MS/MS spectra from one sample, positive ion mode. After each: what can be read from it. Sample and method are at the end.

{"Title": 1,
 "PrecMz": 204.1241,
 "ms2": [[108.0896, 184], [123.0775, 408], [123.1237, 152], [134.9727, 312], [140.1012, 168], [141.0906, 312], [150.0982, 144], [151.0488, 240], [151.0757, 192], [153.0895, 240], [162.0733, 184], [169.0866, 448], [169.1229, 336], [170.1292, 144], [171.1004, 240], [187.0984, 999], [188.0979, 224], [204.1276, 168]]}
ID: Ion formula C9H18NO4+; adduct and structure open. A better scan would help confirm this. Eluted at 137 s.

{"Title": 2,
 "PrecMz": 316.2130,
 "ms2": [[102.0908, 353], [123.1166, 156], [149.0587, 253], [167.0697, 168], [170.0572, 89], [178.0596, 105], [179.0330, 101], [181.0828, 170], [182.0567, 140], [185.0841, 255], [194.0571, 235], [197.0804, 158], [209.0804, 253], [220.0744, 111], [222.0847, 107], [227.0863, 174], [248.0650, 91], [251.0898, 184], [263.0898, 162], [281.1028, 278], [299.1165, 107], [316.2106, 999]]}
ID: Ion formula probably C16H30NO5+. A better scan would help confirm this. Some main peaks are unassigned, so the spectrum may be mixed. Eluted at 132 s.

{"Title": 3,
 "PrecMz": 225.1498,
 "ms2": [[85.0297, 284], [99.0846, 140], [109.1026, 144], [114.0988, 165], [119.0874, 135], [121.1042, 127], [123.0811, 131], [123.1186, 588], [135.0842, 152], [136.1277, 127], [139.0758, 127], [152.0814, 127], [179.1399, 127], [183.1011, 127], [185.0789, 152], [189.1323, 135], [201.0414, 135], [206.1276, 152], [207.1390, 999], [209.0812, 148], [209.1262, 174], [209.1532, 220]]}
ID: Ion formula probably C13H21O3+. Eluted at 142 s.

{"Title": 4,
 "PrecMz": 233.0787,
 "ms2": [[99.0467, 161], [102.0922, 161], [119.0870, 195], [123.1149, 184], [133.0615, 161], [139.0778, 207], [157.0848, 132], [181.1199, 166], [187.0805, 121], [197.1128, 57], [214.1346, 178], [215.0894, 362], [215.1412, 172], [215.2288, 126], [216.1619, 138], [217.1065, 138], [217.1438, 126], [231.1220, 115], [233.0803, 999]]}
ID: Ion formula probably C11H14NaO4+. Another ion of the same compound would help confirm this. Some main peaks are unassigned, so the spectrum may be mixed. Eluted at 138 s.

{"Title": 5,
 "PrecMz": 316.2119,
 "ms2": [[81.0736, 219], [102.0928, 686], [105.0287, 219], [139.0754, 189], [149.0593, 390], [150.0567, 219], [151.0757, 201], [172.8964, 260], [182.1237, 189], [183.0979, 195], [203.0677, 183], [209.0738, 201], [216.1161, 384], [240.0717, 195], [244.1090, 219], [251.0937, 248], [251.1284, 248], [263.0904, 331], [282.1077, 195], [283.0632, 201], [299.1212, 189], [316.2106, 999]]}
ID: Ion formula C16H30NO5+; adduct and structure open. A better scan would help confirm this. Some main peaks are unassigned, so the spectrum may be mixed. Eluted at 130 s.

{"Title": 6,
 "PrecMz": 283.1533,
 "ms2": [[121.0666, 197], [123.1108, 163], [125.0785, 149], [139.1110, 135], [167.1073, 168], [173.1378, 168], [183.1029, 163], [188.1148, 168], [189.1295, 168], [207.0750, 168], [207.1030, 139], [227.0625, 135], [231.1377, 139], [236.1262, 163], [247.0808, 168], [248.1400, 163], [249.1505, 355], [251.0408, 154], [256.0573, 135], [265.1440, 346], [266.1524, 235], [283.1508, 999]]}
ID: Ion formula probably C15H23O5+. Eluted at 143 s.

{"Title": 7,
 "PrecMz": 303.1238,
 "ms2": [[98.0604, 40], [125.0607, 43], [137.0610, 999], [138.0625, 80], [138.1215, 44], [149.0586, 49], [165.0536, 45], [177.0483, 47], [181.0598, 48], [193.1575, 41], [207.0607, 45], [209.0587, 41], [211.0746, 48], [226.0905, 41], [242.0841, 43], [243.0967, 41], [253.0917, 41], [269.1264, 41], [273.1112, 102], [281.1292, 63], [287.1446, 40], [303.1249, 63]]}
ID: Ion formula probably C17H19O5+. (p = 0.58). Eluted at 128 s.
Peaks: 303.1249 C17H19O5+ precursor | 273.1112 C16H17O4+ (loss of CH2O) | 211.0746 C14H11O2+ (loss of C3H8O3) | 209.0587 C14H9O2+ (loss of C3H10O3) | 165.0536 C9H9O3+ | 149.0586 C9H9O2+ | 137.0610 C8H9O2+ | 125.0607 C7H9O2+

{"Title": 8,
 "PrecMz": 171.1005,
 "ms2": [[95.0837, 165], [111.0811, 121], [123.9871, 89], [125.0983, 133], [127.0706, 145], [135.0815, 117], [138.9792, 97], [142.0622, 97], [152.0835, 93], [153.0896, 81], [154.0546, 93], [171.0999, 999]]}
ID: Ion formula probably C9H15O3+. A better scan would help confirm this. (p = 0.88). Eluted at 127 s.
Peaks: 171.0999 C9H15O3+ precursor | 153.0896 C9H13O2+ (loss of H2O) | 135.0815 C9H11O+ (loss of 2 H2O) | 111.0811 C7H11O+ (loss of C2H4O2) | 95.0837 C7H11+ (loss of C2H4O3)

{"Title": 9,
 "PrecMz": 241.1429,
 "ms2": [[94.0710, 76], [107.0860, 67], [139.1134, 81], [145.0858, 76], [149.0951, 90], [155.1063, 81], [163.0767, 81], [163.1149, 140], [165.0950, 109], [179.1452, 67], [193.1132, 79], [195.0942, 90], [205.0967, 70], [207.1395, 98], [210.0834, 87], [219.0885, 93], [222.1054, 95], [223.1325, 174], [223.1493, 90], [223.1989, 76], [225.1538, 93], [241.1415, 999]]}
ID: Ion formula probably C13H21O4+. Eluted at 143 s.

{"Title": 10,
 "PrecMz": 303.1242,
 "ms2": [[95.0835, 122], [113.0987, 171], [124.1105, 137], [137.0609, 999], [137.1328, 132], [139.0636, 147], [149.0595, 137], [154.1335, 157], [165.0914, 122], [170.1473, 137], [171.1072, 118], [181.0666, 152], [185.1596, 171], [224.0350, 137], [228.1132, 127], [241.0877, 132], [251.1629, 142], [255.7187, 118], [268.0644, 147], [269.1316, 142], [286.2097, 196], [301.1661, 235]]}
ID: Ion formula C17H19O5+; adduct and structure open. A better scan would help confirm this. Some main peaks are unassigned, so the spectrum may be mixed. Eluted at 132 s.

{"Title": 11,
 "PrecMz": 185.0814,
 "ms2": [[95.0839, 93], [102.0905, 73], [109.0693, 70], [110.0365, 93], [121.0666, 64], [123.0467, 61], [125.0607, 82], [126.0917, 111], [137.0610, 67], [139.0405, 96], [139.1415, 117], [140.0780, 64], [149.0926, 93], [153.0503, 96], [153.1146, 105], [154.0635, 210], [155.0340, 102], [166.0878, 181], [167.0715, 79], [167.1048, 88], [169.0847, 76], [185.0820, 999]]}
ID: C9H13O4+; most likely C9H12O4 as [M+H]+. No structure assigned. Eluted at 128 s.

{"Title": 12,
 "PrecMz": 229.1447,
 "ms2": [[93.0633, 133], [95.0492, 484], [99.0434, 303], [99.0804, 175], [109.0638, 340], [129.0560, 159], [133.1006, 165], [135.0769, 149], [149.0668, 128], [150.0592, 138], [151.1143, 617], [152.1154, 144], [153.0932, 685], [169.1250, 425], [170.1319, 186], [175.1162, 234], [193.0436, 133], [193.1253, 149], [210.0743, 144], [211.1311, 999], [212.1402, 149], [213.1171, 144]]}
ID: Ion formula C12H21O4+; adduct and structure open. A better scan would help confirm this. Eluted at 140 s.

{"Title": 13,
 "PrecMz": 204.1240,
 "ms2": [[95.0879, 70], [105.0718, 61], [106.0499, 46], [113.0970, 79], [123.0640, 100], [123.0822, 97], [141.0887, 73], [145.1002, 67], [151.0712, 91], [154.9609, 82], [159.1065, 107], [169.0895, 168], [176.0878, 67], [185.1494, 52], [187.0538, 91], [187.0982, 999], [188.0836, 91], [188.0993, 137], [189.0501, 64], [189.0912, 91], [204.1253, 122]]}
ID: C9H18NO4+; most likely C9H14O4 as [M+NH4]+. No structure assigned. A better scan would help confirm this. (p = 0.90). Eluted at 143 s.
Peaks: 204.1253 C9H18NO4+ precursor | 187.0982 C9H15O4+ (loss of NH3) | 123.0822 C8H11O+ (loss of CH7NO3) | 123.0640 C4H11O4+ (loss of C5H7N) | 113.0970 C7H13O+ (loss of C2H5NO3) | 105.0718 C8H9+ (loss of CH9NO4)
Structure candidates for C9H14O4 [M+NH4]+, most likely first: 5-(2-Methylpropyl)tetrahydro-2-oxo-3-furancarboxylic acid, CC(C)CC1CC(C(=O)O)C(=O)O1: 0.11 | 5-Butyltetrahydro-2-oxo-3-furancarboxylic acid, CCCCC1CC(C(=O)O)C(=O)O1: 0.04 | 3-(Carboxymethyl)-2,2-dimethylcyclobutanecarboxylic acid, CC1(C)C(CC(=O)O)CC1C(=O)O: 0.03 | 4-butyl-5-oxooxolane-2-carboxylic acid, CCCCC1CC(C(=O)O)OC1=O: 0.03 | none of these: 0.79

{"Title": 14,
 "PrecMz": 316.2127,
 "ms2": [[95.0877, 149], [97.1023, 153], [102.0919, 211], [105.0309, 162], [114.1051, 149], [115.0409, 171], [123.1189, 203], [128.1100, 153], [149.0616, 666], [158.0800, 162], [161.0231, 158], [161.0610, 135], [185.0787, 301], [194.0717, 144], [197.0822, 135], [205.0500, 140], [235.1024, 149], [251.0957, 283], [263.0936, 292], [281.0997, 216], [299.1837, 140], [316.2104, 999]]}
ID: Ion formula C16H30NO5+; adduct and structure open. A better scan would help confirm this. Some main peaks are unassigned, so the spectrum may be mixed. Eluted at 129 s.

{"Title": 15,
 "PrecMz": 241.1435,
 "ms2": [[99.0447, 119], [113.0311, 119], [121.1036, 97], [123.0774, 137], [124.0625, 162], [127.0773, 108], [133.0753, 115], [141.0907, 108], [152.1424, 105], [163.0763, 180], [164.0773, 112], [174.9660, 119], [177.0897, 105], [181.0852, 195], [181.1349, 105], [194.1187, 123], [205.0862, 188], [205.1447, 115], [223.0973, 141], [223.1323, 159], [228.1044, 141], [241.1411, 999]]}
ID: Ion formula probably C13H21O4+. A better scan would help confirm this. Eluted at 140 s.

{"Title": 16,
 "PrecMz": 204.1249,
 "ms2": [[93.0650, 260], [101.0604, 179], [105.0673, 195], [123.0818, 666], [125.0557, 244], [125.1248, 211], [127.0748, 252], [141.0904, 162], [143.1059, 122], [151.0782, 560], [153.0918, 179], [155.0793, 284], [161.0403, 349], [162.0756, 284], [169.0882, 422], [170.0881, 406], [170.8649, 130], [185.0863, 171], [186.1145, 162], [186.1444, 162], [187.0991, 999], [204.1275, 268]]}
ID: Ion formula C9H18NO4+; adduct and structure open. A better scan would help confirm this. Eluted at 134 s.

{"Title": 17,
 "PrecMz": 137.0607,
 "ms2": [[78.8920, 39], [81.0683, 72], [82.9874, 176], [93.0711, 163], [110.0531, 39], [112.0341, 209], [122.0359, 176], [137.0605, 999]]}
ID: Ion formula probably C8H9O2+. Eluted at 129 s.

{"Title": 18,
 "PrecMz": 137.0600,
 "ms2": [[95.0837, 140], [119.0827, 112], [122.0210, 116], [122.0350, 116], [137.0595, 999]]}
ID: Ion formula C8H9O2+; adduct and structure open. A better scan would help confirm this. Eluted at 127 s.

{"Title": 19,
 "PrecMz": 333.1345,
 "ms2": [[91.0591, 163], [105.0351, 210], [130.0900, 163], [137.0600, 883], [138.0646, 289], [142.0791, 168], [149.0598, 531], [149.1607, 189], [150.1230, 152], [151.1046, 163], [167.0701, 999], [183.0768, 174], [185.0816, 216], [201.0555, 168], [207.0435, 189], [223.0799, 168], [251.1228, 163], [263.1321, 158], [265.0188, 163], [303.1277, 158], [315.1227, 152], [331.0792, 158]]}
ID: Ion formula probably C18H21O6+. Eluted at 128 s.

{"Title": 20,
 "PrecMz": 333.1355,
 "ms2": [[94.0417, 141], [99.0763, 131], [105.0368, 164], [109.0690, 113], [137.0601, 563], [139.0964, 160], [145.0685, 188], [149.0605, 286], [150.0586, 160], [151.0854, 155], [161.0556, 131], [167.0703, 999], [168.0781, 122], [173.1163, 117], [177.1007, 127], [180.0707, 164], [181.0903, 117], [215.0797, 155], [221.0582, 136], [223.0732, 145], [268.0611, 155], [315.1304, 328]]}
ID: Ion formula C18H21O6+; adduct and structure open. A better scan would help confirm this. Some main peaks are unassigned, so the spectrum may be mixed. Eluted at 132 s.

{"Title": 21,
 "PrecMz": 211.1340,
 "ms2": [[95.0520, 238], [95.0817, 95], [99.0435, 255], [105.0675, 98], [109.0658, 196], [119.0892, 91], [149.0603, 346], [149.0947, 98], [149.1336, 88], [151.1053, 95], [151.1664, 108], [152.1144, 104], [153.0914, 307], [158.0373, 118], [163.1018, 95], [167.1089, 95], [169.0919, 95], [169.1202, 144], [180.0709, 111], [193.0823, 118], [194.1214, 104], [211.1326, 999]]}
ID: Ion formula probably C12H19O3+. Eluted at 140 s.

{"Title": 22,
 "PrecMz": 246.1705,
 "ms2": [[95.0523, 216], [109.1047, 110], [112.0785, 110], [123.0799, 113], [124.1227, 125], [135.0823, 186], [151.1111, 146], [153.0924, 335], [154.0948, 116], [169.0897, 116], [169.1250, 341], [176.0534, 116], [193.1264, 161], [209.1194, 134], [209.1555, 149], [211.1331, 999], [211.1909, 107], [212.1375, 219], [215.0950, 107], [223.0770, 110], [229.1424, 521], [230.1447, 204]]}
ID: Ion formula C12H24NO4+; adduct and structure open. Some main peaks are unassigned, so the spectrum may be mixed. Eluted at 142 s.

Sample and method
Instrument: maXis
Sample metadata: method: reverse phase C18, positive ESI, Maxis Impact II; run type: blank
Dataset: Lululemon clothes study
